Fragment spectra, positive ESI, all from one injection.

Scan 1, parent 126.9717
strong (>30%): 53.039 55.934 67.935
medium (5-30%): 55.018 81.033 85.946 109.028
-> Reads as iron adduct ion (FeC3H5NO+). Retention time: 480 s.

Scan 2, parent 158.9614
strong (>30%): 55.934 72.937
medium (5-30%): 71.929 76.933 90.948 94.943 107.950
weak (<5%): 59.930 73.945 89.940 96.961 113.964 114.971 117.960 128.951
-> Reads as inorganic or metal-containing ion. Retention time: 481 s.

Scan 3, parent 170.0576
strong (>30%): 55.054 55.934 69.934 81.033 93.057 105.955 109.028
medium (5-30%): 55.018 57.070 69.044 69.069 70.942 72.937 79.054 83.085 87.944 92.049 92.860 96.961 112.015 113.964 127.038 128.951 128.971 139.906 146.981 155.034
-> By mass alone: 155.034 C7H7O4+, 127.038 C6H7O3+, 109.028 C6H5O2+, 92.049 C6H6N+, 81.033 C5H5O+, 79.054 C6H7+, 57.070 C4H9+, 55.054 C4H7+, 55.018 C3H3O+. Retention time: 485 s.

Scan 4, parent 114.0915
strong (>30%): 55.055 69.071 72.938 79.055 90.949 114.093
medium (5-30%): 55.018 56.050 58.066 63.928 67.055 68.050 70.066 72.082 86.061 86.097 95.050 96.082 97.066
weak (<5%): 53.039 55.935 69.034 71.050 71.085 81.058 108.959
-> Likely formula C6H11NO ([M+H]+, ion C6H12NO+). Retention time: 485 s.
Peaks:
- 55.018 = C3H3O+ (loss of C3H9N)
- 55.055 = C4H7+ (loss of C2H5NO)
- 56.050 = C3H6N+ (loss of C3H6O)
- 58.066 = C3H8N+ (loss of C3H4O)
- 67.055 = C5H7+ (loss of CH5NO)
- 68.050 = C4H6N+ (loss of C2H6O)
- 69.071 = C5H9+ (loss of CH3NO)
- 70.066 = C4H8N+ (loss of C2H4O)
- 72.082 = C4H10N+ (loss of C2H2O)
- 79.055 = C6H7+ (loss of H2O + NH3)
- 86.097 = C5H12N+ (loss of CO)
- 114.093 = precursor
Ranked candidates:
- Caprolactam, OC1=NCCCCC1 as [M+H]+, p=12%
- Aminocaproic acid, NCCCCCC(=O)O as [M+H-H2O]+, p=4%
- Leucine, CC(C)CC(N)C(=O)O as [M+H-H2O]+, p=4%
- 3-iminohexan-2-one, CCCC(=N)C(C)=O as [M+H]+, p=3%
- none of these, p=77%

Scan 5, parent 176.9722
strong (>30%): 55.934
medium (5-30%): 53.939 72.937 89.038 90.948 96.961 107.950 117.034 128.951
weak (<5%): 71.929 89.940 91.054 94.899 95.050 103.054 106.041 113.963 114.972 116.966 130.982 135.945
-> Reads as inorganic or metal-containing ion. Retention time: 481 s.

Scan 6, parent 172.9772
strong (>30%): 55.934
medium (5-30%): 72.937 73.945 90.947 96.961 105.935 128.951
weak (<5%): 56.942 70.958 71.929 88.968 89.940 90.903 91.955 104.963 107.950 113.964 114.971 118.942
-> Reads as inorganic or metal-containing ion. Retention time: 483 s.

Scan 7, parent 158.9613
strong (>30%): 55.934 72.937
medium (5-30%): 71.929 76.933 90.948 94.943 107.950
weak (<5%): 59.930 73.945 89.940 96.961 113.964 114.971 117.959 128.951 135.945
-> Reads as inorganic or metal-containing ion. Retention time: 484 s.

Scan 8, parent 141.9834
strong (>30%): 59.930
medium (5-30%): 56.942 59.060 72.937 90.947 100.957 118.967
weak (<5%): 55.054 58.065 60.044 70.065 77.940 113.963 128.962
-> Reads as inorganic or metal-containing ion. Retention time: 487 s.

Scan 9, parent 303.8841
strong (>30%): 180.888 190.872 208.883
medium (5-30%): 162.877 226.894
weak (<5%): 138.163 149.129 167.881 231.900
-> Reads as inorganic or metal-containing ion. Retention time: 484 s.

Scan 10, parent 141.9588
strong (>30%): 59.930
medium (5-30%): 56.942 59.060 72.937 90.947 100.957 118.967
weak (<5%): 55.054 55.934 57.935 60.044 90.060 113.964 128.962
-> Reads as inorganic or metal-containing ion. Retention time: 483 s.

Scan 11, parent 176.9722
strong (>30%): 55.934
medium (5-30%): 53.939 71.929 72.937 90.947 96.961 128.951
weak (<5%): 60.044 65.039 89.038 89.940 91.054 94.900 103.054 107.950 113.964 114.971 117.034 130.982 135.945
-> Reads as inorganic or metal-containing ion. Retention time: 485 s.

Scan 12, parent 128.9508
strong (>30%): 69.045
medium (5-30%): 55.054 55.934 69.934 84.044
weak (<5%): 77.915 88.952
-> Ion formula probably C2H3Cl2O2+. The call may need more than this one scan. Some main peaks are unassigned, so the spectrum may be mixed. Retention time: 484 s.

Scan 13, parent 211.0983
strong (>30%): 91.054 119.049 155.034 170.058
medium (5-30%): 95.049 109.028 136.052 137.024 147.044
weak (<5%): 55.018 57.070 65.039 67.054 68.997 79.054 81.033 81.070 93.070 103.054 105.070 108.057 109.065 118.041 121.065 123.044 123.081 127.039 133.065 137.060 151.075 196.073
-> By mass alone: 155.034 C7H7O4+, 109.028 C6H5O2+, 91.054 C7H7+. Commonly read as 91.054 (benzyl or tropylium), though other structures fit. Retention time: 481 s.

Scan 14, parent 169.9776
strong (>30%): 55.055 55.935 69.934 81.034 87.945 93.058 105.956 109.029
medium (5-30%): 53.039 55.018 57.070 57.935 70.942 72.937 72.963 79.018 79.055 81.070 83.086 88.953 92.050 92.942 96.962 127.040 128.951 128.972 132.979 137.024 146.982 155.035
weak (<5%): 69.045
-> Reads as inorganic or metal-containing ion. This scan alone may not settle the call. Retention time: 485 s.

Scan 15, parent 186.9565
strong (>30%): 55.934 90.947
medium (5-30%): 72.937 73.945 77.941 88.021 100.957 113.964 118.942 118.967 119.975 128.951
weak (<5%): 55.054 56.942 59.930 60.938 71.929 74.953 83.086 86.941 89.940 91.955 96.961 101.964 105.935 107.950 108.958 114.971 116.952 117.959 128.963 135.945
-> Reads as inorganic or metal-containing ion. Retention time: 482 s.

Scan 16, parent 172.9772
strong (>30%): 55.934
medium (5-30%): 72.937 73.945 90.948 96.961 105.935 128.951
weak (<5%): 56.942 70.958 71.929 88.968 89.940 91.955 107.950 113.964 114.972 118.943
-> Reads as inorganic or metal-containing ion. Retention time: 486 s.

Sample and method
Sample origin: Piper
Instrument: Orbitrap ID-X
Preparation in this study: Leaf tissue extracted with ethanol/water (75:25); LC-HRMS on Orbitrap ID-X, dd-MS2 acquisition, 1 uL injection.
Study design: Twenty-seven Piper species were profiled by untargeted LC-HRMS to survey their chemistry, especially alkaloids. Leaf extracts were analysed in data-dependent acquisition mode. Each run is a different species.
Sample metadata: extract: ethanol/water 75:25; method: LC-HRMS Orbitrap ID-X, dd-MS2, 1 uL injection; material: leaf
Study: Piper Plants LC-HRMS Screening
Keywords: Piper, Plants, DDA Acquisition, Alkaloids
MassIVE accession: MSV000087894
